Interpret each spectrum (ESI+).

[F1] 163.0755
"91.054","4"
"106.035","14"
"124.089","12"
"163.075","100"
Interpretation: Tentative composition C10H11O2+. This scan alone may not settle the call. RT = 9.1 min

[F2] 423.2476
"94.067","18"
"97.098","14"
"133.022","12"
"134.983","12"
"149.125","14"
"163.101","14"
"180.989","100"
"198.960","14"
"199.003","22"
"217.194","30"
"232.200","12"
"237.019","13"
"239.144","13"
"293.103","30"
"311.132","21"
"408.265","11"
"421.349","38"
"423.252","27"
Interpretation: Tentative composition C20H40O7P+. This scan alone may not settle the call. Some main peaks are unassigned, so the spectrum may be mixed. RT = 8.8 min

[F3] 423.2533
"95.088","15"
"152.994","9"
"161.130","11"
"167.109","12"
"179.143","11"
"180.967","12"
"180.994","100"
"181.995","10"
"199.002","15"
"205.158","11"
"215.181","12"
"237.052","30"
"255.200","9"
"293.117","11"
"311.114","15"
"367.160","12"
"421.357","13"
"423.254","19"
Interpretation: Tentative composition C20H40O7P+. This scan alone may not settle the call. Some main peaks are unassigned, so the spectrum may be mixed. RT = 9.2 min

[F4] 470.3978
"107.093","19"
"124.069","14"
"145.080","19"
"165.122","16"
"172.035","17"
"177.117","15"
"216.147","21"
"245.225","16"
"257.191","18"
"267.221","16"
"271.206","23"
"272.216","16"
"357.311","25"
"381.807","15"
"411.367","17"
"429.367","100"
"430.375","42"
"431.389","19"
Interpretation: Tentative composition C31H52NO2+. Another ion of the same compound would help confirm this. Some main peaks are unassigned, so the spectrum may be mixed. RT = 8.8 min

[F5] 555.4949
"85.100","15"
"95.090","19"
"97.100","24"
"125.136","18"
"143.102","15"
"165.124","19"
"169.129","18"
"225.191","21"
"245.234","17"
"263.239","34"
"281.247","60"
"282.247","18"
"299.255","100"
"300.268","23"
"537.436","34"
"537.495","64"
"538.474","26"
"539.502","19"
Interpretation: Tentative composition C34H67O5+. Some main peaks are unassigned, so the spectrum may be mixed. RT = 9.4 min

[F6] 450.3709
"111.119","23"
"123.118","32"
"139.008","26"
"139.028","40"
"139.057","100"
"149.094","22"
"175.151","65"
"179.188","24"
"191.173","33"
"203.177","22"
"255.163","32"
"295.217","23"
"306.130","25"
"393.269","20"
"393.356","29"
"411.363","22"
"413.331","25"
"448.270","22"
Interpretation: Fragments with one fitting formula: 123.118 C9H15+. RT = 8.9 min

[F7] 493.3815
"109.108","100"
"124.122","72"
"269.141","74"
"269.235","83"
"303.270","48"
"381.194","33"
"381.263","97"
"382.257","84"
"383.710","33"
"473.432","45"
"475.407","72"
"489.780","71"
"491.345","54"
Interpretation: Tentative composition C28H54NaO5+. This scan alone may not settle the call. RT = 9.5 min

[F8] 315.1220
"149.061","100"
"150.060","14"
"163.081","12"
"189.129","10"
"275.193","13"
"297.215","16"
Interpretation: [M+H]+ of C18H18O5, probably Diethylene glycol dibenzoate, O=C(OCCOCCOC(=O)c1ccccc1)c1ccccc1. This scan alone may not settle the call. (p = 0.74). RT = 9.4 min.
Peaks:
  m/z 149.061 C9H9O2+
Possible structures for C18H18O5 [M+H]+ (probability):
  Diethylene glycol dibenzoate, O=C(OCCOCCOC(=O)c1ccccc1)c1ccccc1, p=74%
  none of these, p=26%

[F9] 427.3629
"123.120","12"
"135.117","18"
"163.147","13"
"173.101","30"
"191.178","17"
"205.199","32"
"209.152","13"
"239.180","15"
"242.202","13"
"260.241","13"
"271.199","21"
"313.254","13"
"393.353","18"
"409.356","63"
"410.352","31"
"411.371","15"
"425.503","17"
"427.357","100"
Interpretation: Losses from the precursor: H2O to 409.356. RT = 8.8 min

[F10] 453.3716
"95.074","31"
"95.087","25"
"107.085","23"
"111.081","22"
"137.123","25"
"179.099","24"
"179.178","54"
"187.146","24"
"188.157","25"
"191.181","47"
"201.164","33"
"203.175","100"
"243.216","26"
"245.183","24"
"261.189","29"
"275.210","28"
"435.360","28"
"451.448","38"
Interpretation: Tentative composition C31H49O2+. This scan alone may not settle the call. Some main peaks are unassigned, so the spectrum may be mixed. RT = 9.0 min

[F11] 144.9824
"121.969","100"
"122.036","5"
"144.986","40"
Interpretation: Ion formula C5H2N2NaS+; adduct and structure open. This scan alone may not settle the call. Some main peaks are unassigned, so the spectrum may be mixed. RT = 9.4 min

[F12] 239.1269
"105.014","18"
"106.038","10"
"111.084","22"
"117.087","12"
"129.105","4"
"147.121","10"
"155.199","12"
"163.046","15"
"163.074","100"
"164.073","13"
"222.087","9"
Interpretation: Ion formula C13H19O4+; adduct and structure open. This scan alone may not settle the call. RT = 8.8 min

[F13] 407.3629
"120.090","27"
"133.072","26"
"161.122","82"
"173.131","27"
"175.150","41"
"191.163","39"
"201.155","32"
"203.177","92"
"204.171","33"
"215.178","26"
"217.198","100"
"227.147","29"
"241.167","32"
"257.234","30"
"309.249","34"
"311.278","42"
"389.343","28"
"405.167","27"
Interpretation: Tentative composition C30H47+. This scan alone may not settle the call. Some main peaks are unassigned, so the spectrum may be mixed. RT = 9.0 min

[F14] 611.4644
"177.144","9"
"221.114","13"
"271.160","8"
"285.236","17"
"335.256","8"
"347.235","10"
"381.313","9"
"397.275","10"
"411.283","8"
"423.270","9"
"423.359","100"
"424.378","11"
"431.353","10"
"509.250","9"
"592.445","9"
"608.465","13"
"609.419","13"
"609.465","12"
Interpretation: C39H63O5+; most likely C39H62O5 as [M+H]+. No structure assigned. This scan alone may not settle the call. (p = 0.80). RT = 8.8 min.
Peaks:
  m/z 431.353 C28H47O3+
  m/z 423.359 C30H47O+
  m/z 397.275 C26H37O3+
  m/z 381.313 C27H41O+
  m/z 335.256 C21H35O3+

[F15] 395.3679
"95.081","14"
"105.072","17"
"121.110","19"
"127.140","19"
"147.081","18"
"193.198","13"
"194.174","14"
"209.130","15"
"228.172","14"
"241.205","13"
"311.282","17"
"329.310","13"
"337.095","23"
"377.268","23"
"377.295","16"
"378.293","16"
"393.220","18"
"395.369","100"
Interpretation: Tentative composition C29H47+. This scan alone may not settle the call. Some main peaks are unassigned, so the spectrum may be mixed. RT = 9.4 min

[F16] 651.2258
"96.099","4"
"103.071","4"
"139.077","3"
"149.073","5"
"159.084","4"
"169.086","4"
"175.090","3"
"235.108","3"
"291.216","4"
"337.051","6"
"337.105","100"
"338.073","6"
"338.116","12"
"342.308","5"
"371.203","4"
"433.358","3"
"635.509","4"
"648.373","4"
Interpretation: Tentative composition C36H36NaO10+. This scan alone may not settle the call. (p = 0.86). RT = 9.1 min.
Peaks:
  m/z 169.086 C9H13O3+

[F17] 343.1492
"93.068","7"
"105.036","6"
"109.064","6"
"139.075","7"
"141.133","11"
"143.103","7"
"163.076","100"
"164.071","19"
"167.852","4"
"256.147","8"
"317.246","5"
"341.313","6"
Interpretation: [M+H]+ of C20H22O5; best candidate, uncertain: Di(propylene glycol) dibenzoate, CC(COCC(C)OC(=O)c1ccccc1)OC(=O)c1ccccc1. This scan alone may not settle the call. (p = 0.52). RT = 9.1 min.
Peaks:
  m/z 163.076 C10H11O2+
  m/z 139.075 C8H11O2+
  m/z 109.064 C7H9O+
  m/z 93.068 C7H9+
Possible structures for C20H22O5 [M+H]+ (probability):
  Di(propylene glycol) dibenzoate, CC(COCC(C)OC(=O)c1ccccc1)OC(=O)c1ccccc1, p=52%
  2-(2-benzoyloxypropoxy)propyl benzoate, CC(COC(=O)c1ccccc1)OCC(C)OC(=O)c1ccccc1, p=9%
  3-(3-benzoyloxypropoxy)propyl benzoate, O=C(OCCCOCCCOC(=O)c1ccccc1)c1ccccc1, p=8%
  none of these, p=31%

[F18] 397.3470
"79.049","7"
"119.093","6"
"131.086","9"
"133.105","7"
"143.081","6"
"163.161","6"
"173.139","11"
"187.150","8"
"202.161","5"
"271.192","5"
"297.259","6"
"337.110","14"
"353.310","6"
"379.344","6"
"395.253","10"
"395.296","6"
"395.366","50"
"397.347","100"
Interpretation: Tentative composition C28H45O+. This scan alone may not settle the call. RT = 9.4 min

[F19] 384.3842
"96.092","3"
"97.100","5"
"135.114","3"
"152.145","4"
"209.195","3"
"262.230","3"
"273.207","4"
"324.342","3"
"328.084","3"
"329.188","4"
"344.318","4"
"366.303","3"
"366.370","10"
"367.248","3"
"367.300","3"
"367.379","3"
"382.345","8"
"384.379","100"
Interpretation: Tentative composition C24H50NO2+. RT = 9.0 min

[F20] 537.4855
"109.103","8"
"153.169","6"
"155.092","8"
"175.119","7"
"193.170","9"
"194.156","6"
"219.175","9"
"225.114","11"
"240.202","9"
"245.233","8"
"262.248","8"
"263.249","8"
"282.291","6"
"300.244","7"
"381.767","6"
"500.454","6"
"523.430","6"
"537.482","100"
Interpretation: Tentative composition C34H65O4+. Another ion of the same compound would help confirm this. RT = 9.4 min

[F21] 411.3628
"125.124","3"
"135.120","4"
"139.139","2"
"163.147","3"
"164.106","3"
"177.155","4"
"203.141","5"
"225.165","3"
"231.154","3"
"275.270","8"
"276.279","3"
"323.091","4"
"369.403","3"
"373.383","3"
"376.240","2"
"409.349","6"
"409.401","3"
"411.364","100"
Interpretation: Tentative composition C29H47O+. This scan alone may not settle the call. RT = 9.6 min

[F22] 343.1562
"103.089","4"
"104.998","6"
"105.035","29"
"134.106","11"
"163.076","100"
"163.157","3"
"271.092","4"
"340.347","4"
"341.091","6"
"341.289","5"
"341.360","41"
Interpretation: [M+H]+ of C20H22O5, probably Di(propylene glycol) dibenzoate, CC(COCC(C)OC(=O)c1ccccc1)OC(=O)c1ccccc1. (p = 0.81). RT = 8.9 min.
Peaks:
  m/z 163.076 C10H11O2+
  m/z 105.035 C7H5O+ benzoyl
Possible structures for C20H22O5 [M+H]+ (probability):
  Di(propylene glycol) dibenzoate, CC(COCC(C)OC(=O)c1ccccc1)OC(=O)c1ccccc1, p=81%
  none of these, p=19%

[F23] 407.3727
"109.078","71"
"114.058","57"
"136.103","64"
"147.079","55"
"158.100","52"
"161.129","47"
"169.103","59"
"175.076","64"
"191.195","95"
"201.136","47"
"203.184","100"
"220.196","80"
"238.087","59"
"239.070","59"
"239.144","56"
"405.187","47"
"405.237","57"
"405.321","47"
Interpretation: Fragments with one fitting formula: 109.078 C6H9N2+. RT = 8.9 min

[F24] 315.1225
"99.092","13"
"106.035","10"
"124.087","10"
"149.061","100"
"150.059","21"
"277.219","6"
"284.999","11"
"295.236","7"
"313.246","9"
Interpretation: [M+H]+ of C18H18O5, probably Diethylene glycol dibenzoate, O=C(OCCOCCOC(=O)c1ccccc1)c1ccccc1. This scan alone may not settle the call. (p = 0.86). RT = 8.8 min.
Peaks:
  m/z 149.061 C9H9O2+
Possible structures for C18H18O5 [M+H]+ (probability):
  Diethylene glycol dibenzoate, O=C(OCCOCCOC(=O)c1ccccc1)c1ccccc1, p=86%
  none of these, p=14%

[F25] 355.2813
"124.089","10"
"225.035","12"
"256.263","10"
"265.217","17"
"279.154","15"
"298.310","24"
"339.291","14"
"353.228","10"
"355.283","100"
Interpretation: Tentative composition C21H39O4+. This scan alone may not settle the call. RT = 9.2 min

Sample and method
Source: Homo sapiens
Mass spectrometer: maXis
Preparation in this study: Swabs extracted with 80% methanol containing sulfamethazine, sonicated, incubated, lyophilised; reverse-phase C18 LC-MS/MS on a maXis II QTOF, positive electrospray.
Sample metadata: extract: 80% methanol; material: skin swab; clinical group: deceased; treatment: decomposition of donor body outdoors; method: reverse phase C18, positive ESI, maXis II
Project: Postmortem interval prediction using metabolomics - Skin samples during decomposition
